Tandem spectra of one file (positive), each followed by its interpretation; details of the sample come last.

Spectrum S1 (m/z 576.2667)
Dominant	169.134 [C9H17N2O+]	296.124 [C13H18N3O5+]
Intermediate	70.066 [C4H8N+]	170.135	197.129 [C10H17N2O2+]	247.061	278.112	297.123 [C17H17N2O3+]	367.197	378.203 [C19H28N3O5+ (loss of C8H10N2O4)]	395.194 [C18H27N4O6+ (loss of C9H11NO3)]
Minor	123.044 [C7H7O2+]	136.074	139.039	165.054	171.075	182.085	213.087 [C9H13N2O4+]	250.121	259.061	267.138 [C18H19O2+]	268.126 [C7H18N5O6+]	281.148	287.053	368.202	379.203 [C23H27N2O3+ (loss of C4H11N3O6)]	396.195	409.092
Annotation?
C27H38N5O9+; most likely C27H37N5O9 as [M+H]+. No structure assigned. Elutes at 206 s.
Chance of each structure for C27H37N5O9 [M+H]+: CC(C)C(NC(=O)C1CCCN1C(=O)C(CO)NC(=O)C1CCC(=O)N1)C(=O)NC(Cc1ccc(O)cc1)C(=O)O (in silico) 0.11; something else 0.89

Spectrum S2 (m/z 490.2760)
Dominant	216.123 [C10H18NO4+]
Intermediate	150.092 [C9H12NO+]	180.102 [C10H14NO2+]	198.112 [C10H16NO3+]	217.126	229.155 [C11H21N2O3+]	234.134 [C10H20NO5+]	295.165 [C15H23N2O4+ (loss of C7H17NO5)]	406.233 [C21H32N3O5+ (loss of CH8O4)]	436.243	454.254 [C22H36N3O7+ (loss of 2 H2O)]	455.258
Minor	139.039	181.108	182.116	203.052	230.141	247.145 [C14H19N2O2+]	248.145	263.176	277.157	296.170	297.176	328.225	355.187 [C17H27N2O6+ (loss of C5H13NO3)]	407.235	472.266 [C22H38N3O8+ (loss of H2O)]	490.273 [C22H40N3O9+ (precursor)]
Identity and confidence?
C22H40N3O9+; most likely C22H39N3O9 as [M+H]+. No structure assigned. Class: Carboxylic acids and derivatives. Elutes at 186 s.

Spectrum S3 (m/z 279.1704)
Dominant	120.081 [C8H10N+ (loss of C7H13NO3)]
Intermediate	84.045 [C4H6NO+ (loss of C11H17NO2)]	86.097 [C5H12N+ (loss of C10H11NO3)]	121.084	166.087 [C9H12NO2+ (loss of C6H11NO)]
Minor	103.055 [C8H7+ (loss of C7H16N2O3)]	131.048	149.060	186.092	231.112
Which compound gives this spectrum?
[M+H]+ of C15H22N2O3; a weak lead is H-Phe-Leu-OH, CC(C)CC(NC(=O)C(N)Cc1ccccc1)C(=O)O or something close to it. Class: Carboxylic acids and derivatives. Elutes at 201 s.

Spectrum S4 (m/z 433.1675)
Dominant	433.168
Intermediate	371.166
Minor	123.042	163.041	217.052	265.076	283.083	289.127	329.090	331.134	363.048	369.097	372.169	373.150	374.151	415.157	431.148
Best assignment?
The ion is C17H30NaO11+. This ion alone may not settle the call. Elutes at 162 s.

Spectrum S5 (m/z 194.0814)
Dominant	120.081 [C8H10N+ (loss of C2H2O3)]
Intermediate	103.054 [C8H7+ (loss of C2H5NO3)]	121.084	138.066	146.059 [C9H8NO+ (loss of CH4O2)]
Minor	79.054 [C6H7+ (loss of C4H5NO3)]	93.071	104.059	105.043	105.071	107.049 [C7H7O+ (loss of C3H5NO2)]	110.075	123.042	123.093	135.045 [C8H7O2+ (loss of C2H5NO)]	137.106	147.063	149.109
What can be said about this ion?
Best ion formula, uncertain: C10H12NO3+. This spectrum alone may not be enough to confirm it. Elutes at 189 s.
Chance of each structure for C10H11NO3 [M+H]+: N-Formyl-phenylalanine, O=CNC(Cc1ccccc1)C(=O)O 0.47; something else 0.53

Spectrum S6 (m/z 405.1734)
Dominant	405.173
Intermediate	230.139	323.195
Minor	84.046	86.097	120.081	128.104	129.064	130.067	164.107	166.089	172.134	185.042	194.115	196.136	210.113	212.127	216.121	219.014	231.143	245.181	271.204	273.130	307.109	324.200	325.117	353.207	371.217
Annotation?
Mass differences fit C5H8O4 to 273.130. By mass alone: 172.134 C9H18NO2+, 164.107 C10H14NO+, 120.081 C8H10N+, 86.097 C5H12N+. Commonly read as 120.081 (phenylalanine immonium), 86.097 (leucine or isoleucine immonium), though other structures fit. No formula scored well. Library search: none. Elutes at 193 s.

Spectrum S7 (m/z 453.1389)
Dominant	123.044 [C7H7O2+]	163.039 [C9H7O3+]
Intermediate	139.040 [C7H7O3+]	147.045	151.038 [C8H7O3+]	165.054	181.049 [C9H9O4+]	205.050 [C11H9O4+]	207.067	235.060 [C12H11O5+]	247.059	265.070 [C13H13O6+ (loss of C8H12O5)]	301.093 [C13H17O8+ (loss of C8H8O3)]	303.088 [C16H15O6+ (loss of C5H10O5)]	453.138 [C21H25O11+ (precursor)]
Minor	135.044 [C8H7O2+]	164.039	175.041	177.055 [C10H9O3+]	193.050 [C10H9O4+]	203.056	206.054	217.050 [C12H9O4+]	259.061 [C14H11O5+ (loss of C7H14O6)]	285.078	315.087 [C17H15O6+ (loss of C4H10O5)]	333.096	357.095
Which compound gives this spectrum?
[M+H]+ of C21H24O11; a weak lead is Catechin 6-C-glucoside, OCC1OC(c2c(O)cc3c(c2O)CC(O)C(c2ccc(O)c(O)c2)O3)C(O)C(O)C1O or something close to it. Class: Flavonoids. Elutes at 167 s.
Chance of each structure for C21H24O11 [M+H]+: Catechin 6-C-glucoside, OCC1OC(c2c(O)cc3c(c2O)CC(O)C(c2ccc(O)c(O)c2)O3)C(O)C(O)C1O 0.24; epicatechin 8-C-beta-D-glucopyranoside, OCC1OC(c2c(O)cc(O)c3c2OC(c2ccc(O)c(O)c2)C(O)C3)C(O)C(O)C1O 0.05; something else 0.71

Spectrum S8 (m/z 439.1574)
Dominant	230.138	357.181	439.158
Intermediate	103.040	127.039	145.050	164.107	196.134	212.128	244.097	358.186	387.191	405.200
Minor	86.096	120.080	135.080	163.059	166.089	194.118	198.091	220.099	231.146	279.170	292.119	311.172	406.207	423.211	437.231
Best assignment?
By mass alone: 127.039 C6H7O3+, 86.096 C5H12N+. No formula scored well. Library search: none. Elutes at 208 s.

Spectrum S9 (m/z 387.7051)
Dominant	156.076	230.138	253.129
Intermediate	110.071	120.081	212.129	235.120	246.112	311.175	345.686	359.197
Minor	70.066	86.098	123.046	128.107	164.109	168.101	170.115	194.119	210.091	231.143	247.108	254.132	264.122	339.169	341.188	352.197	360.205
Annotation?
By mass alone: 156.076 C6H10N3O2+, 120.081 C8H10N+, 110.071 C5H8N3+. Commonly read as 120.081 (phenylalanine immonium), 110.071 (histidine immonium), though other structures fit. No formula scored well. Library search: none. Elutes at 206 s.

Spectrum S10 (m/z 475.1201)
Dominant	323.074 [C13H16NaO8+ (loss of C8H8O3)]	475.119 [C21H24NaO11+ (precursor)]
Minor	123.044 [C7H7O2+]	195.087 [C7H15O6+]	233.042 [C10H10NaO5+]	287.059	305.064 [C13H14NaO7+ (loss of C8H10O4)]	323.040 [C14H11O9+ (loss of C7H13NaO2)]	324.075	355.072
What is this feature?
Best ion formula, uncertain: C21H24NaO11+. A better scan would help confirm this. Elutes at 136 s.
Chance of each structure for C21H24O11 [M+Na]+: Catechin 7-O-glucopyranoside, OCC1OC(Oc2cc(O)c3c(c2)OC(c2ccc(O)c(O)c2)C(O)C3)C(O)C(O)C1O 0.14; Catechin-5-O-glucoside, OCC1OC(Oc2cc(O)cc3c2CC(O)C(c2ccc(O)c(O)c2)O3)C(O)C(O)C1O 0.06; Catechin 3-O-glucose, OCC1OC(OC2Cc3c(O)cc(O)cc3OC2c2ccc(O)c(O)c2)C(O)C(O)C1O 0.03; something else 0.77

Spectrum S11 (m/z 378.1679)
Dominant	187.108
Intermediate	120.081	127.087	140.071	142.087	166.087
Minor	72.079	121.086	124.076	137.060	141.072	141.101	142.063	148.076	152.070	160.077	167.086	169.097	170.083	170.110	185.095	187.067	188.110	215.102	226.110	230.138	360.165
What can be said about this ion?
The ion is C21H25NNaO4+. This ion alone may not settle the call. Elutes at 201 s.

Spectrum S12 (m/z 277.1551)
Dominant	136.076 [C8H10NO+ (loss of C7H11NO2)]
Intermediate	107.050 [C7H7O+ (loss of C8H14N2O2)]	119.050 [C8H7O+ (loss of C7H14N2O2)]	120.082	171.112 [C8H15N2O2+ (loss of C7H6O)]	204.137
Minor	86.097 [C5H12N+ (loss of C10H9NO3)]	91.053	108.055	113.035	114.042	114.091	121.069	126.053	135.068	137.074	140.095	146.059	147.045	148.045	148.075 [C9H10NO+ (loss of C6H11NO2)]	162.063	189.058	205.140	229.135 [C14H17N2O+ (loss of CH4O2)]	232.138	249.158	275.136
Which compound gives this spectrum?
Best ion formula, uncertain: C15H21N2O3+. This spectrum alone may not be enough to confirm it. Elutes at 208 s.
Chance of each structure for C15H20N2O3 [M+H]+: Cyclo(Tyr-Leu), CC(C)CC1NC(=O)C(Cc2ccc(O)cc2)NC1=O 0.31; CCC(C)C1NC(=O)C(Cc2ccc(O)cc2)NC1=O 0.06; something else 0.63

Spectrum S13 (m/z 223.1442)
Dominant	177.138	223.144 [C12H19N2O2+ (precursor)]
Intermediate	93.059	108.068 [C6H8N2+•]	109.076 [C6H9N2+ (loss of C6H10O2)]	133.076 [C8H9N2+ (loss of C4H10O2)]	135.091 [C8H11N2+ (loss of C4H8O2)]
Minor	81.058	85.027	94.062	95.087	105.071 [C8H9+ (loss of C4H10N2O2)]	120.069	121.075	123.121	125.048	134.085	135.056 [C7H7N2O+ (loss of C5H12O)]	145.096	147.089	151.075	177.105	178.143
What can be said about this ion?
Best ion formula, uncertain: C12H19N2O2+. This spectrum alone may not be enough to confirm it. Elutes at 205 s.

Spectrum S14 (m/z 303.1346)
Dominant	195.092 [C13H11N2+ (loss of C3H8O4)]
Intermediate	196.095	207.092 [C14H11N2+ (loss of C2H8O4)]	285.124 [C16H17N2O3+ (loss of H2O)]
Minor	131.086 [C10H11+ (loss of C6H8N2O4)]	145.099	149.097 [C10H13O+ (loss of C6H6N2O3)]	182.084	206.083	208.100	209.108	221.107	224.093	225.100	249.104	267.111	286.129	303.134 [C16H19N2O4+ (precursor)]
What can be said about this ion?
[M+H]+ of C16H18N2O4; best candidate, uncertain: Aspergillspin B, OCC(O)C(O)CC(O)c1nccc2c1[nH]c1ccccc12. Class: Harmala alkaloids. Elutes at 151 s.
Chance of each structure for C16H18N2O4 [M+H]+: Aspergillspin B, OCC(O)C(O)CC(O)c1nccc2c1[nH]c1ccccc12 0.62; something else 0.38

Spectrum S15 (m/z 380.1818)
Dominant	187.108 [C8H15N2O3+ (loss of C10H11NO3)]
Intermediate	120.081 [C8H10N+]	127.088	142.087 [C7H12NO2+]	166.085
Minor	72.082	88.040	124.076	128.071	141.101	143.088	152.071	169.097 [C8H13N2O2+]	170.081 [C8H12NO3+]	188.113	215.101
Which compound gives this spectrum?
[M+H]+ of C18H25N3O6; a weak lead is Asp-Val-Phe, CC(C)C(NC(=O)C(N)CC(=O)O)C(=O)NC(Cc1ccccc1)C(=O)O or something close to it. Class: Polypeptides. Elutes at 203 s.
Chance of each structure for C18H25N3O6 [M+H]+: Asp-Val-Phe, CC(C)C(NC(=O)C(N)CC(=O)O)C(=O)NC(Cc1ccccc1)C(=O)O 0.70; something else 0.30

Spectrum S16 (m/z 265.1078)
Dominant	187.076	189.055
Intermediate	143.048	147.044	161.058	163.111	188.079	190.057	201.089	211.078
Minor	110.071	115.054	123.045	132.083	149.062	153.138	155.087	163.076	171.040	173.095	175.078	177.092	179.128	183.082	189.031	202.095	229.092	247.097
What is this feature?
By mass alone: 115.054 C9H7+, 110.071 C5H8N3+. No formula scored well. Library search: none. Elutes at 207 s.

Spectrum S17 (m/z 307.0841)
Dominant	131.085 [C10H11+ (loss of C2H8O7S)]	149.095 [C10H13O+ (loss of C2H6O6S)]
Intermediate	91.055 [C7H7+]	93.070 [C7H9+]	105.071	107.086 [C8H11+ (loss of C4H8O7S)]	121.066	145.102 [C11H13+ (loss of CH6O7S)]	153.056	163.111 [C11H15O+ (loss of CH4O6S)]	191.106	209.121
Minor	107.053 [C4H11OS+]	119.086 [C9H11+ (loss of C3H8O7S)]	121.100 [C9H13+ (loss of C3H6O7S)]	123.045	123.078	125.060 [C7H9O2+ (loss of C5H10O5S)]	129.068	130.075	132.089	135.117 [C10H15+ (loss of C2H4O7S)]	145.061	147.079	149.061	150.097	165.091 [C10H13O2+ (loss of C2H6O5S)]	167.106
Which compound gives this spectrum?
Best ion formula, uncertain: C12H19O7S+. This spectrum alone may not be enough to confirm it. Elutes at 156 s.
Chance of each structure for C12H18O7S [M+H]+: Sulfo jasmonate, O=C(O)CC1CCC(=O)C1CC=CCCOS(=O)(=O)O 0.13; something else 0.87

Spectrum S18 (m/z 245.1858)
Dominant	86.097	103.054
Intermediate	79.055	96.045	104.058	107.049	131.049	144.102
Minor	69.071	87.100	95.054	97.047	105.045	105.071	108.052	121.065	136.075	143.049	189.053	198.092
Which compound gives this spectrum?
Tentative formulas, best first: C12H25N2O3+, score 0.65. The first would be C12H24N2O3 as [M+H]+. If C12H25N2O3+: fragments: 144.102 C7H14NO2+, 131.049 C9H7O+, 121.065 C8H9O+, 107.049 C7H7O+, 105.045 C6H5N2+, 103.054 C8H7+, 96.045 C5H6NO+, 86.097 C5H12N+, 79.055 C6H7+. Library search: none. Elutes at 165 s.

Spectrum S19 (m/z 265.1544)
Dominant	72.082 [C4H10N+ (loss of C10H11NO3)]	120.081 [C8H10N+ (loss of C6H11NO3)]
Intermediate	166.087 [C9H12NO2+ (loss of C5H9NO)]
Minor	121.079	123.045 [C7H7O2+ (loss of C7H14N2O)]	131.049 [C9H7O+ (loss of C5H14N2O2)]	137.020	146.996	149.050	161.059 [C10H9O2+ (loss of C4H12N2O)]	164.070 [C9H10NO2+ (loss of C5H11NO)]	181.049	189.052
Best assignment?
C14H21N2O3+; most likely C14H20N2O3 as [M+H]+. No structure assigned. Class: Carboxylic acids and derivatives. Elutes at 135 s.
Chance of each structure for C14H20N2O3 [M+H]+: Valylphenylalanine, CC(C)C(N)C(=O)NC(Cc1ccccc1)C(=O)O 0.10; something else 0.90

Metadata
Source given for the study: food metagenome
Mass spectrometer: maXis
Preparation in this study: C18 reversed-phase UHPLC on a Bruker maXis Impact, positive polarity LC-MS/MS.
Run details: rerun: yes; material: chocolate cake; method: maXis Impact C18 RP-UHPLC positive mode; setting: food
Study: GFOP CMI workshop test data
MassIVE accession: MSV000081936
